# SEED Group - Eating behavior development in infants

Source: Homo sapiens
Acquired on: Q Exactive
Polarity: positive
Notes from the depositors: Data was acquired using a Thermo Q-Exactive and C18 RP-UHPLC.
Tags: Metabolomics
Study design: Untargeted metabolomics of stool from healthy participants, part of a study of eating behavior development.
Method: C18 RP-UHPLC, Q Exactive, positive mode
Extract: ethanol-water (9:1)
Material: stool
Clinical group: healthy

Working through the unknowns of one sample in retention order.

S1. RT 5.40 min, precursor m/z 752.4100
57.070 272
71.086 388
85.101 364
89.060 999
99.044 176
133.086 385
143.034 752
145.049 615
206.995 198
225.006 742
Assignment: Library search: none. No formula scored well. Low-mass fragments fit 99.044 C5H7O2+, 89.060 C4H9O2+, 85.101 C6H13+, 71.086 C5H11+, 57.070 C4H9+. Commonly read as 89.060 (polyethylene glycol unit), though other structures fit.

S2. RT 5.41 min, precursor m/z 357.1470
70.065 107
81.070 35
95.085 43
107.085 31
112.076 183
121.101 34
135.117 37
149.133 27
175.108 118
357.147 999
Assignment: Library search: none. Candidate ion formulas, none certain: C16H25N2O5S+ (96% of fragment height). Low-mass fragments fit 149.133 C11H17+, 135.117 C10H15+, 121.101 C9H13+, 112.076 C6H10NO+, 107.085 C8H11+, 95.085 C7H11+, 81.070 C6H9+, 70.065 C4H8N+. Commonly read as 70.065 (proline immonium), though other structures fit.

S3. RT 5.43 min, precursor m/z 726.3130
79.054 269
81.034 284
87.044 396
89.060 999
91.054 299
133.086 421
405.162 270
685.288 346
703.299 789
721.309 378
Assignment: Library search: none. No formula scored well. Low-mass fragments fit 91.054 C7H7+, 89.060 C4H9O2+, 87.044 C4H7O2+, 81.034 C5H5O+, 79.054 C6H7+. Commonly read as 91.054 (benzyl or tropylium), 89.060 (polyethylene glycol unit), though other structures fit.

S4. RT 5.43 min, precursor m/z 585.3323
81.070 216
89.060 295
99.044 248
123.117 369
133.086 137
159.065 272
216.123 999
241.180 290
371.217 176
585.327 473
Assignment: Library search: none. No formula scored well. Low-mass fragments fit 123.117 C9H15+, 99.044 C5H7O2+, 89.060 C4H9O2+, 81.070 C6H9+. Commonly read as 89.060 (polyethylene glycol unit), though other structures fit.

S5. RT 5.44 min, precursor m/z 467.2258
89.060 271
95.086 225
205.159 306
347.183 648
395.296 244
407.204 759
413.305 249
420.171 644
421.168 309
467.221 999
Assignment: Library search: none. No formula scored well. Mass differences fit C2H4O2 to 407.204. Low-mass fragments fit 95.086 C7H11+, 89.060 C4H9O2+. Commonly read as 89.060 (polyethylene glycol unit), though other structures fit.

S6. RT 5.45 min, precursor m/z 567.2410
89.060 560 C4H9O2+
133.086 263
145.101 264 C11H13+
185.132 341 C14H17+
267.135 303 C16H20NaO2+
327.156 294 C18H24NaO4+
387.177 223 C20H28NaO6+
447.198 290 C22H32NaO8+
507.219 411 C24H36NaO10+ (C2H4O2 lost)
567.240 999 precursor
Assignment: Best ion formula, uncertain: C26H40NaO12+. Confidence 0.59.

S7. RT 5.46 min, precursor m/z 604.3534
87.044 161 C4H7O2+
89.060 951 C4H9O2+
95.016 207
133.086 443
169.035 661 C4H9O7+
171.014 156 C3H7O8+
197.029 191 C5H9O8+
217.108 170 C10H17O5+
235.118 999 C10H19O6+
263.113 556 C11H19O7+
Assignment: Best ion formula, uncertain: C26H54NO14+. This spectrum alone may not be enough to confirm it. Confidence 0.61.

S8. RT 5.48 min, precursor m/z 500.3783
57.070 164 C4H9+
71.086 308 C5H11+
86.096 191
87.044 85 C4H7O2+
89.060 999 C4H9O2+
119.086 139 C9H11+
133.086 452
143.002 87
177.112 119 C8H17O4+
437.128 202
Assignment: [M+NH4]+ of C24H50O9; best candidate, uncertain: CCCCCCCCOCCOCCOCCOCCOCCOCCOCCOCCO. Class: Organooxygen compounds. Confidence 0.60.
Possible structures for C24H50O9 [M+NH4]+ (probability): CCCCCCCCOCCOCCOCCOCCOCCOCCOCCOCCO 0.60 | something else 0.40

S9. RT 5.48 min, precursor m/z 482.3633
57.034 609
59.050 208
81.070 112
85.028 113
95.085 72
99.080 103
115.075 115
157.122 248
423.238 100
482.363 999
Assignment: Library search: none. Candidate ion formulas, none certain: C31H48NO3+ (84% of fragment height). Top candidate: [M+H]+ of C31H47NO3. Under C31H48NO3+: main product ions: 157.122 C9H17O2+, 115.075 C6H11O2+, 99.080 C6H11O+, 95.085 C7H11+, 85.028 C4H5O2+, 81.070 C6H9+, 59.050 C3H7O+, 57.034 C3H5O+.

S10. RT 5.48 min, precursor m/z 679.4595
81.070 20 C6H9+
87.044 46 C4H7O2+
89.060 105 C4H9O2+
93.070 12 C7H9+
95.085 22 C7H11+
133.086 43
162.113 42
387.152 23
405.163 12
679.461 999 precursor
Assignment: [M+Na]+ of C33H68O12; best candidate, uncertain: PPG (11), CC(O)COC(C)COC(C)COC(C)COC(C)COC(C)COC(C)COC(C)COC(C)COC(C)COC(C)CO. Another ion of the same compound would help confirm this. Confidence 0.60.

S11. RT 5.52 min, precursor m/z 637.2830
119.085 274 C9H11+
129.070 355 C10H9+
143.086 380 C11H11+
145.101 270 C11H13+
157.101 312 C12H13+
171.117 312 C13H15+
199.148 999 C15H19+
200.151 291
259.169 345 C17H23O2+
637.283 349 precursor
Assignment: Best ion formula, uncertain: C30H46NaO13+. Confidence 0.56.

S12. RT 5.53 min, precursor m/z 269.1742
79.054 270 C6H7+
81.070 259 C6H9+
93.070 566 C7H9+
95.085 206 C7H11+
107.086 526 C8H11+
109.101 329 C8H13+
121.101 297 C9H13+
135.080 155 C9H11O+
149.133 486 C11H17+
195.138 999 C12H19O2+ (C3H6O2 lost)
Assignment: C15H25O4+; most likely C15H24O4 as [M+H]+. No structure assigned. Confidence 0.75.

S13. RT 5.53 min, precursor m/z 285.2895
81.070 107 C6H9+
86.097 999 C5H12N+
95.086 168 C7H11+
109.101 106 C8H13+
116.986 123
195.138 322
240.232 220 C15H30NO+ (C2H7N lost)
268.263 290 C17H34NO+ (NH3 lost)
269.174 238
285.290 966 precursor
Assignment: C17H37N2O+; most likely C17H36N2O as [M+H]+. No structure assigned. Confidence 0.81.

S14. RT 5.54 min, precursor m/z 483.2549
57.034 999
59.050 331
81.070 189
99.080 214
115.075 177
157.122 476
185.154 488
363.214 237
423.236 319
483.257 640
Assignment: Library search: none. Candidate ion formulas, none certain: C20H39N2O11+ (94% of fragment height); C23H40NaO9+ (100% of fragment height). Low-mass fragments fit 157.122 C9H17O2+, 115.075 C6H11O2+, 99.080 C6H11O+, 81.070 C6H9+, 59.050 C3H7O+, 57.034 C3H5O+.

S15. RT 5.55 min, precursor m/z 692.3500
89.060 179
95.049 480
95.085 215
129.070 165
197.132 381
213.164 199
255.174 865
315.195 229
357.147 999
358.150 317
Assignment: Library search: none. Candidate ion formulas, none certain: C32H54NO15+ (100% of fragment height). Low-mass fragments fit 129.070 C10H9+, 95.085 C7H11+, 95.049 C6H7O+, 89.060 C4H9O2+. Commonly read as 89.060 (polyethylene glycol unit), though other structures fit.

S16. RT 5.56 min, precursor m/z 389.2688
81.070 446 C6H9+
85.028 548 C4H5O2+
89.060 999
95.085 761 C7H11+
107.085 306 C8H11+
109.101 546 C8H13+
121.101 343 C9H13+
133.086 567
193.159 358 C13H21O+
353.248 316 C24H33O2+ (2 H2O lost)
Assignment: C24H37O4+; most likely C24H36O4 as [M+H]+. No structure assigned. Confidence 0.85.

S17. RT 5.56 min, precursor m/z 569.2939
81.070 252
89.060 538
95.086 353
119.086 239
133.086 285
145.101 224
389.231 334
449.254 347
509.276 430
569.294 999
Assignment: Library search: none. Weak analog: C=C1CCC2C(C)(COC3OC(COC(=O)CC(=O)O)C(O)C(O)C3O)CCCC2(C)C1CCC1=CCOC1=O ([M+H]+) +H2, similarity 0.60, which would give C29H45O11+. Candidate ion formulas, none certain: C29H45O11+ (100% of fragment height). Under C29H45O11+: main product ions: 509.276 C27H41O9+, 449.254 C25H37O7+, 389.231 C23H33O5+, 145.101 C11H13+, 119.086 C9H11+, 95.086 C7H11+, 89.060 C4H9O2+, 81.070 C6H9+. Mass differences fit C6H12O6 to 389.231.

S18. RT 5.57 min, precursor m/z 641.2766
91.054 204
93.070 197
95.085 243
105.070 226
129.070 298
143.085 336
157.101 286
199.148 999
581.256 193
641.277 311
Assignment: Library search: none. Candidate ion formulas, none certain: C26H45N2O16+ (100% of fragment height); C31H45O14+ (100% of fragment height). Mass differences fit C2H4O2 to 581.256. Low-mass fragments fit 157.101 C12H13+, 143.085 C11H11+, 129.070 C10H9+, 105.070 C8H9+, 95.085 C7H11+, 93.070 C7H9+, 91.054 C7H7+. Commonly read as 91.054 (benzyl or tropylium), though other structures fit.

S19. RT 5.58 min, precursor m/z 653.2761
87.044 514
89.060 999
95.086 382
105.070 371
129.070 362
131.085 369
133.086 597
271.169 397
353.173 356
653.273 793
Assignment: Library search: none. Candidate ion formulas, none certain: C25H50O17P+ (100% of fragment height); C39H41O9+ (95% of fragment height). Low-mass fragments fit 131.085 C10H11+, 129.070 C10H9+, 105.070 C8H9+, 95.086 C7H11+, 89.060 C4H9O2+, 87.044 C4H7O2+. Commonly read as 89.060 (polyethylene glycol unit), though other structures fit.

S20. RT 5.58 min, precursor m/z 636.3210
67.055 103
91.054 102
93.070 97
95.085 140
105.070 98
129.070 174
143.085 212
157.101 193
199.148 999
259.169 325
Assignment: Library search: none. Candidate ion formulas, none certain: C29H50NO14+ (96% of fragment height). Top candidate: [M+NH4]+ of C29H46O14. Under C29H50NO14+: peaks explained: 259.169 C17H23O2+, 199.148 C15H19+, 157.101 C12H13+, 143.085 C11H11+, 129.070 C10H9+, 105.070 C8H9+, 95.085 C7H11+, 93.070 C7H9+, 91.054 C7H7+, 67.055 C5H7+.

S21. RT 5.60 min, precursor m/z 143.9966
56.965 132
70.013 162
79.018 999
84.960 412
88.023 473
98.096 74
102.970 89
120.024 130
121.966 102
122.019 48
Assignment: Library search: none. No formula scored well. Low-mass fragments fit 79.018 C5H3O+.

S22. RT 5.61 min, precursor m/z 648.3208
89.060 150 C4H9O2+
131.085 160 C10H11+
143.085 160 C11H11+
145.101 219 C11H13+
157.101 153 C12H13+
169.101 149 C13H13+
171.117 279 C13H15+
211.148 260 C16H19+
271.169 999 C18H23O2+
331.190 196 C20H27O4+
Assignment: Best ion formula, uncertain: C30H50NO14+. Confidence 0.59.

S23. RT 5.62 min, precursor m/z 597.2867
81.070 309 C6H9+
89.060 999 C4H9O2+
133.086 607
283.174 363
323.258 292 C20H35O3+
357.205 464 C20H30NaO4+
417.223 594 C22H34NaO6+
477.243 451
537.266 414 C26H42NaO10+ (C2H4O2 lost)
597.285 858 precursor
Assignment: Best ion formula, uncertain: C28H46NaO12+. This scan alone may not settle the call. Confidence 0.69.

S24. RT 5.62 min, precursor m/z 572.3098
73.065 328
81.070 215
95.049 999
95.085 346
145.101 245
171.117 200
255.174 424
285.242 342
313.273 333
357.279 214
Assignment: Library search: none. No formula scored well. Low-mass fragments fit 171.117 C13H15+, 145.101 C11H13+, 95.085 C7H11+, 95.049 C6H7O+, 81.070 C6H9+, 73.065 C4H9O+.

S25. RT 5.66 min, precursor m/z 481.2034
95.086 201 C7H11+
105.070 227 C8H9+
133.101 562
147.117 271 C11H15+
175.112 999 C12H15O+
269.211 352 C16H29O3+
308.294 514
361.161 255 C18H26NaO6+
421.180 712
481.204 725 precursor
Assignment: C22H34NaO10+; most likely C22H34O10 as [M+Na]+. No structure assigned. Confidence 0.76.

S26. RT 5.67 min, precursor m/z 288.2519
57.070 76 C4H9+
71.086 48 C5H11+
73.029 105 C3H5O2+
88.076 101 C4H10NO+
102.055 226 C4H8NO2+
106.086 106 C4H12NO2+
116.071 669 C5H10NO2+
226.217 38 C14H28NO+ (C2H6O2 lost)
228.232 46 C14H30NO+ (C2H4O2 lost)
288.253 999 precursor
Assignment: C16H34NO3+; most likely C16H33NO3 as [M+H]+. No structure assigned. Confidence 0.83.

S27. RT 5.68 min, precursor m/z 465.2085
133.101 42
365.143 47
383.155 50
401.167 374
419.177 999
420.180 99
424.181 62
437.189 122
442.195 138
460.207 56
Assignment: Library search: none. Candidate ion formulas, none certain: C19H33N2O11+ (80% of fragment height).

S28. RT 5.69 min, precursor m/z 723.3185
89.060 823 C4H9O2+
93.070 622 C7H9+
95.085 999 C7H11+
129.070 595 C10H9+
131.086 721 C10H11+
145.101 635 C11H13+
169.101 606 C13H13+
225.164 899 C17H21+
281.190 687 C20H25O+
285.185 646 C19H25O2+
Assignment: C34H52NaO15+; most likely C34H52O15 as [M+Na]+. No structure assigned. Another ion of the same compound would help confirm this. Confidence 0.85.

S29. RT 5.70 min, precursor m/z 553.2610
89.060 480 C4H9O2+
95.085 246 C7H11+
119.085 259 C9H11+
133.086 277
231.174 405 C16H23O+
313.178 226 C18H26NaO3+
373.199 516 C20H30NaO5+
433.219 582 C22H34NaO7+
493.240 587 C24H38NaO9+ (C2H4O2 lost)
553.260 999 precursor
Assignment: C26H42NaO11+; most likely C26H42O11 as [M+Na]+. No structure assigned. Confidence 0.74.

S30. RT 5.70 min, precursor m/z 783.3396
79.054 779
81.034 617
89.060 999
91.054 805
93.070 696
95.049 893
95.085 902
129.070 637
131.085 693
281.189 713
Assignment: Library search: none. No formula scored well. Low-mass fragments fit 131.085 C10H11+, 129.070 C10H9+, 95.085 C7H11+, 95.049 C6H7O+, 93.070 C7H9+, 91.054 C7H7+, 89.060 C4H9O2+, 81.034 C5H5O+, 79.054 C6H7+. Commonly read as 91.054 (benzyl or tropylium), 89.060 (polyethylene glycol unit), though other structures fit.

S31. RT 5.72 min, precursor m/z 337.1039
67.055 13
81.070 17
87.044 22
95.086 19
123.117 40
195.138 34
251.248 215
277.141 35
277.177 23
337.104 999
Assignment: Ion formula C18H18NaO5+; adduct and structure open. Another ion of the same compound would help confirm this.

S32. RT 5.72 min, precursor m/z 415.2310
69.070 148 C5H9+
81.070 103 C6H9+
91.054 132 C7H7+
95.085 107 C7H11+
105.070 209 C8H9+
119.085 520 C9H11+
133.101 289
147.117 125 C11H15+
175.148 999 C13H19+
415.228 233 precursor
Assignment: C21H35O8+; most likely C21H34O8 as [M+H]+. No structure assigned. Confidence 0.89.
Possible structures for C21H34O8 [M+H]+ (probability): CC(=O)OC(C)C=CC1=C(C)CC(OC2OC(CO)C(O)C(O)C2O)CC1(C)C (in silico) 0.11 | something else 0.89

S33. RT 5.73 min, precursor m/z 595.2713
87.044 228 C4H7O2+
89.060 692 C4H9O2+
93.070 283 C7H9+
133.086 341
133.101 225
355.188 268 C20H28NaO4+
415.208 431 C22H32NaO6+
475.227 336
535.250 347 C26H40NaO10+ (C2H4O2 lost)
595.270 999 precursor
Assignment: Best ion formula, uncertain: C28H44NaO12+. Another ion of the same compound would help confirm this. Confidence 0.51.

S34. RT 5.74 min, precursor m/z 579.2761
95.086 183 C7H11+
119.085 242 C9H11+
131.085 277 C10H11+
145.101 360 C11H13+
159.117 273 C12H15+
173.133 203 C13H17+
201.164 999 C15H21+
202.167 298
261.184 278 C17H25O2+
579.276 229 precursor
Assignment: Best ion formula, uncertain: C28H44NaO11+. Confidence 0.59.
